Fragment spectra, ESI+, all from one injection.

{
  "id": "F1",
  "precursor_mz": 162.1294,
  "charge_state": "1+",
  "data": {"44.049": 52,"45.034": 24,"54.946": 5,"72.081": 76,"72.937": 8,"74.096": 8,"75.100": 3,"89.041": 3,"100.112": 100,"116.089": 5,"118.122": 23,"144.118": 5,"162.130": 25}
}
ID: By mass alone: 100.112 C6H14N+, 74.096 C4H12N+, 44.049 C2H6N+.

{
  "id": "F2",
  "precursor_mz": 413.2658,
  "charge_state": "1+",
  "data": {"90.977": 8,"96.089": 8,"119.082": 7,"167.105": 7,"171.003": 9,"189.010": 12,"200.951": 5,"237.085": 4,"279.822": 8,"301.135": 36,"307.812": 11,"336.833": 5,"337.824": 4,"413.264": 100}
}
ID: Ion formula C24H38NaO4+; adduct and structure open.

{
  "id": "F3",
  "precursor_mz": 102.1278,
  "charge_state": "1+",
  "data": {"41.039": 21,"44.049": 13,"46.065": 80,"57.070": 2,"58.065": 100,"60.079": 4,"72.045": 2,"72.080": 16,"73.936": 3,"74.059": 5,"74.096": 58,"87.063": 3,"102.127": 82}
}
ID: [M+H]+ of C6H15N, probably Triethylamine, CCN(CC)CC. Likely class: Organonitrogen compounds.
Ranked candidates for C6H15N [M+H]+: Triethylamine, CCN(CC)CC (0.80) | none of these (0.20)
Peak formulas, by exact mass: 102.127 = C6H16N+ (precursor) | 74.096 = C4H12N+ loss of C2H4 | 72.080 = C4H10N+ loss of C2H6 | 58.065 = C3H8N+ loss of C3H8 | 46.065 = C2H8N+ loss of C4H8 | 44.049 = C2H6N+ loss of C4H10 | 41.039 = C3H5+ loss of C3H11N

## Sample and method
Source: Homo sapiens
Acquired on: 6545 Q-TOF LC/MS
Title: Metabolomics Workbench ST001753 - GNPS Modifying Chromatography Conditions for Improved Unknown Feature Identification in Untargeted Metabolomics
Keywords: GNPS
Accession: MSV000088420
